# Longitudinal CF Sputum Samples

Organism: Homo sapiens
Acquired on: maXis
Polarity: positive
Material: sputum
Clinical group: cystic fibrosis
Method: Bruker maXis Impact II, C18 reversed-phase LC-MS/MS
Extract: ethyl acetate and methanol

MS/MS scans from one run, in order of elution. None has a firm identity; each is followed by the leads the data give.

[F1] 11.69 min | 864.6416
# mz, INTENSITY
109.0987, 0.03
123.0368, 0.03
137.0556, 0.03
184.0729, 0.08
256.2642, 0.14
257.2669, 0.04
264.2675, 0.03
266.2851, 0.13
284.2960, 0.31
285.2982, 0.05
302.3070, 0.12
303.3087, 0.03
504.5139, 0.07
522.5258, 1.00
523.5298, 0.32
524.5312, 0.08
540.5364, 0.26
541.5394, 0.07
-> Best ion formula, uncertain: C46H90NO13+. A better scan would help confirm this.

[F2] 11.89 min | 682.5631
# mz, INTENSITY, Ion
123.0386, 0.13, 
137.0545, 0.08, 
181.0832, 0.07, 
184.0730, 0.17, C9H12O4+•
193.0828, 0.05, 
195.0988, 0.05, 
209.0787, 0.06, 
221.1137, 0.04, 
237.1116, 0.04, C13H17O4+
252.2717, 0.17, 
255.1218, 0.06, C13H19O5+
264.2689, 1.00, C18H34N+
265.2719, 0.23, 
267.1236, 0.04, 
282.2803, 0.13, 
323.1472, 0.04, C17H23O6+
329.1566, 0.05, 
381.1881, 0.04, 
-> Tentatively the lipid HexCer 34:1;O2 (C40H77NO8, [M+H-H2O]+). Confidence 0.51.

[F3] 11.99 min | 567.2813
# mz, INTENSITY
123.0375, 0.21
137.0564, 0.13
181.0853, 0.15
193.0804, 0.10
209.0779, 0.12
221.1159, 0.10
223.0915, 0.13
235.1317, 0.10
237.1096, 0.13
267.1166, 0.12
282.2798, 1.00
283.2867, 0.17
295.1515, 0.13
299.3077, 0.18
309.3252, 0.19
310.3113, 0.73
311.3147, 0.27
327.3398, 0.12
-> Best ion formula, uncertain: C29H43O11+. The call may need more than this one scan. Some main peaks are unassigned, so the spectrum may be mixed.

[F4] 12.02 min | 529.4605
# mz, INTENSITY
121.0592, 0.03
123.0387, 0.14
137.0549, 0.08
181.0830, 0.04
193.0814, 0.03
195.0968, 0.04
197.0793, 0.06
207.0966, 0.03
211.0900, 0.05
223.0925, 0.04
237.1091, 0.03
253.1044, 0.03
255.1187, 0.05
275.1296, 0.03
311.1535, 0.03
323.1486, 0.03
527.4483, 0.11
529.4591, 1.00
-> Best ion formula, uncertain: C33H62NaO3+. Another ion of the same compound would help confirm this.

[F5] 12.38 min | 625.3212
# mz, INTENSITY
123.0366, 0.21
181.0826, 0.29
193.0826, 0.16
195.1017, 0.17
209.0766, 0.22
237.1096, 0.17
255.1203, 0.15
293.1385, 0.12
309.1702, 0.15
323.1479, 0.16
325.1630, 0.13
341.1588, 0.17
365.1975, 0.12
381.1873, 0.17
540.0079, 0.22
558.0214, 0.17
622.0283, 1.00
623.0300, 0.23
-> Best ion formula, uncertain: C30H50NaO12+.

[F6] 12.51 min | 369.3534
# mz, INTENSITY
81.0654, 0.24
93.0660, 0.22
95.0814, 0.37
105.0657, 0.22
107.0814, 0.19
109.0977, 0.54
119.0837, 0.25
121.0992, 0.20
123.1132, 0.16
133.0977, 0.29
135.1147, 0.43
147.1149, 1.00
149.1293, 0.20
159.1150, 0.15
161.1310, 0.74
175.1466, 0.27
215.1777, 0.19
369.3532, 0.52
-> Fragments with one fitting formula: 107.0814 C3H11N2O2+, 105.0657 C3H9N2O2+.

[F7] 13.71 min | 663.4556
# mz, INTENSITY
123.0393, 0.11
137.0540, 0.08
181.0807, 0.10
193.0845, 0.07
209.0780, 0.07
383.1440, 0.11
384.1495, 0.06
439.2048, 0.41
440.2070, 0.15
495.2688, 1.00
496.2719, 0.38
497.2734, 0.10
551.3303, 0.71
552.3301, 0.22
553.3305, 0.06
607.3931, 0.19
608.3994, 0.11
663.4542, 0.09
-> The ion is C42H64O4P+. A better scan would help confirm this.

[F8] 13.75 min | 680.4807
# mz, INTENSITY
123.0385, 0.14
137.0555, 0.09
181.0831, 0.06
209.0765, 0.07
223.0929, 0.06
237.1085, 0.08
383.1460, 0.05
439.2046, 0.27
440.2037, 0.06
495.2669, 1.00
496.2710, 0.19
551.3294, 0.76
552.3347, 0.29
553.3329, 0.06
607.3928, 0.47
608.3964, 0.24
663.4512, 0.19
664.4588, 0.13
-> Best ion formula, uncertain: C42H67NO4P+.
